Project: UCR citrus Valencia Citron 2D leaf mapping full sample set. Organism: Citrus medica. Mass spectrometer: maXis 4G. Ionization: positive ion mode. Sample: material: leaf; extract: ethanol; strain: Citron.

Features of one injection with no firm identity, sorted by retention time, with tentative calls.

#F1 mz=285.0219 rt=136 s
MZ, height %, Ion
285.0218, 41, precursor
192.0087, 4, 
157.0165, 8, 
156.0117, 100, C6H6NO2S+ (*S(=O)(=O)c1ccc(N)cc1)
130.0147, 6, 
108.0442, 10, C6H6NO+
92.0478, 9, 
Assignment: Likely Sulfachloropyridazine, Nc1ccc(S(=O)(=O)Nc2ccc(Cl)nn2)cc1 (C10H9ClN4O2S, [M+H]+). Class: Benzene and substituted derivatives. Estimated probability 0.87.
Structure candidates for C10H9ClN4O2S [M+H]+, most likely first: Sulfachloropyridazine, Nc1ccc(S(=O)(=O)Nc2ccc(Cl)nn2)cc1: 0.87 | Sulfaclozine, Nc1ccc(S(=O)(=O)Nc2cncc(Cl)n2)cc1: 0.04 | other: 0.09

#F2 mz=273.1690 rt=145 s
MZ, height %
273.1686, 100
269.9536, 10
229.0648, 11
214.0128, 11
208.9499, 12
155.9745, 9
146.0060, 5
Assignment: Tentative composition C12H26NaO5+. This ion alone may not settle the call.

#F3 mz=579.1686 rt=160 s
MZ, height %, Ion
579.1703, 9, precursor
543.9572, 6, 
536.6461, 5, 
531.4966, 7, 
500.9453, 4, 
499.8275, 5, 
433.1109, 15, C21H21O10+
392.9672, 5, 
387.0397, 8, 
383.9560, 5, 
358.8932, 6, 
355.1936, 10, 
273.1064, 7, 
273.0686, 6, 
272.0716, 17, 
271.0574, 100, C15H11O5+
260.0067, 8, 
248.9181, 7, 
192.9954, 8, 
132.9913, 7, 
85.0352, 11, 
Assignment: Ion C27H31O14+, likely [M+H]+ of C27H30O14; structure open. Estimated probability 0.79.
Structure candidates, most likely first: Rhoifolin, CC1OC(OC2C(Oc3cc(O)c4c(=O)cc(-c5ccc(O)cc5)oc4c3)OC(CO)C(O)C2O)C(O)C(O)C1O as [M+H]+: 0.10 | pelargonidin-3-O-rutinoside, CC1OC(OCC2OC(Oc3cc4c(O)cc(O)cc4[o+]c3-c3ccc(O)cc3)C(O)C(O)C2O)C(O)C(O)C1O as [M]+: 0.05 | Isorhoifolin, CC1OC(OCC2OC(Oc3cc(O)c4c(=O)cc(-c5ccc(O)cc5)oc4c3)C(O)C(O)C2O)C(O)C(O)C1O as [M+H]+: 0.04 | other: 0.81

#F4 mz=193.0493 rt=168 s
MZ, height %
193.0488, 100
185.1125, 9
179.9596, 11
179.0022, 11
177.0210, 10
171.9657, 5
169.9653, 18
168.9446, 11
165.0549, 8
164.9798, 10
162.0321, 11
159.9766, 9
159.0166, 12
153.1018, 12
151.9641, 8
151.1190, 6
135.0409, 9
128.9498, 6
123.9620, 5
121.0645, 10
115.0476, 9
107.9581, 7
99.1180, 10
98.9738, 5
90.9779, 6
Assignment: Tentative composition C10H9O4+. A better scan would help confirm this.

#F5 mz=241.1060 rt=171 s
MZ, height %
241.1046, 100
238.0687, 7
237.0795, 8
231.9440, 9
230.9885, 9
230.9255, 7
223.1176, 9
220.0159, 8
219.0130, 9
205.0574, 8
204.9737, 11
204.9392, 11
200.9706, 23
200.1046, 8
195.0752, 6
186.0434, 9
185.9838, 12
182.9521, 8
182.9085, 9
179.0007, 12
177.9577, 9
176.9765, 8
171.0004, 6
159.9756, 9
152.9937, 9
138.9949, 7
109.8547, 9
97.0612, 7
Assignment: Tentative composition C10H18NaO5+. This ion alone may not settle the call.

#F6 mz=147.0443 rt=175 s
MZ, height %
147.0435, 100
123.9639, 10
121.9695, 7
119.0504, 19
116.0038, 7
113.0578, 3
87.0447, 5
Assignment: Composition C9H7O2+; not identified further. A better scan would help confirm this.

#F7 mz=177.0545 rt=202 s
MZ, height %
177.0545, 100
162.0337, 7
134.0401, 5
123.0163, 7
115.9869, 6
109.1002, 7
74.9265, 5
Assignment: Tentative composition C10H9O3+. A better scan would help confirm this.

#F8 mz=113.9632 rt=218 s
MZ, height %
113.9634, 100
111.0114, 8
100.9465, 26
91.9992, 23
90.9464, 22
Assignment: Reads as inorganic or metal-containing ion. A better scan would help confirm this. Estimated probability 0.76.

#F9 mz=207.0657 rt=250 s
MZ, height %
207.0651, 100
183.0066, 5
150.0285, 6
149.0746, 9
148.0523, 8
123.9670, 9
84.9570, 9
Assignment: Tentative composition C11H11O4+. A better scan would help confirm this.

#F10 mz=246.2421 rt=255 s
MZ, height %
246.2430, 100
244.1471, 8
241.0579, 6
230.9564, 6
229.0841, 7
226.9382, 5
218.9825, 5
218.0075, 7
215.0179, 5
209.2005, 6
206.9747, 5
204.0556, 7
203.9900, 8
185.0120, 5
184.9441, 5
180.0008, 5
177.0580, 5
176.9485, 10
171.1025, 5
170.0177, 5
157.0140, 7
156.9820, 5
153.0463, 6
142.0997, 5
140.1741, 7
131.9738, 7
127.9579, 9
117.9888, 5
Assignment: Tentative composition C14H32NO2+. A better scan would help confirm this.

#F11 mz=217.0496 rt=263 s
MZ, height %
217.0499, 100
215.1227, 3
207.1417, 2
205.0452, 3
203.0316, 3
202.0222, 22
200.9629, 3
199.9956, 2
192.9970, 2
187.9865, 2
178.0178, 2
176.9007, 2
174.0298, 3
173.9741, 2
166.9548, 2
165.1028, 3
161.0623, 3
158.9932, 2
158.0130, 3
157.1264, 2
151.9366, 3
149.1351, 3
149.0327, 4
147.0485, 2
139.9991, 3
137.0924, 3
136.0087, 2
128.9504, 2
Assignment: Composition C12H9O4+; not identified further.

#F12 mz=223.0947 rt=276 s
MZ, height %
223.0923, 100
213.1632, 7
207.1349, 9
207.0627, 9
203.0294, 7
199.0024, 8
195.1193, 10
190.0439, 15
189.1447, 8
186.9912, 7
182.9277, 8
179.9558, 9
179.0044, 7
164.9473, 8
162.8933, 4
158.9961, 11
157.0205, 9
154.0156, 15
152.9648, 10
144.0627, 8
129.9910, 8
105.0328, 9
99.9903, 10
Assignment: Composition C10H16NaO4+; not identified further. This ion alone may not settle the call.

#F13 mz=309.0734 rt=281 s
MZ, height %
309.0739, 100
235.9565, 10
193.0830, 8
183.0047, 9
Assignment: Tentative composition C16H14NaO5+. A better scan would help confirm this.

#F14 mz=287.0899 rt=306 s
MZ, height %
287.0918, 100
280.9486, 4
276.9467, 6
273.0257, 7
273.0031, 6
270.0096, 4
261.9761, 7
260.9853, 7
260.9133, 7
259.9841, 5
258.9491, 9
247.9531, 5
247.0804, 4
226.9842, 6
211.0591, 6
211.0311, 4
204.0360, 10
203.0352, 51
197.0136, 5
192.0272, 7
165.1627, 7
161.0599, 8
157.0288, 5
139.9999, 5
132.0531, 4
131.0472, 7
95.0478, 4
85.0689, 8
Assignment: Composition C16H15O5+; not identified further. A better scan would help confirm this.

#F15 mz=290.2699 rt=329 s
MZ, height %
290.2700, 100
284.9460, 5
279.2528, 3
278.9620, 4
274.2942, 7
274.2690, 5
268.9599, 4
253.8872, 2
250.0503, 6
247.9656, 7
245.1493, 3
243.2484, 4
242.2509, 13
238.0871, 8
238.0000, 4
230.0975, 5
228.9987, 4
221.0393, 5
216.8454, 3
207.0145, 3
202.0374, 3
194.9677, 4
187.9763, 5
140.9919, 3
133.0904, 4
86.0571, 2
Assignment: Tentative composition C16H36NO3+. A better scan would help confirm this.

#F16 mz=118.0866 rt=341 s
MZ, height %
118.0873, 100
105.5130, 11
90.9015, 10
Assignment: Tentative composition C5H12NO2+. A better scan would help confirm this.

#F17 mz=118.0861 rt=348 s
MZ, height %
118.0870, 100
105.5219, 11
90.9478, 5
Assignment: Tentative composition C5H12NO2+. A better scan would help confirm this.

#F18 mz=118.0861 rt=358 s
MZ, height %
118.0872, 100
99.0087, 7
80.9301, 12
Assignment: Tentative composition C5H12NO2+. A better scan would help confirm this.

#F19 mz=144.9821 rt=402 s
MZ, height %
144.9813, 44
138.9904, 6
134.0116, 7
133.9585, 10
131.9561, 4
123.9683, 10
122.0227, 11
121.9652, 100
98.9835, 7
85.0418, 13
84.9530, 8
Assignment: Tentative composition C5H2N2NaS+. A better scan would help confirm this. Much of the strong signal is not assigned to this ion.
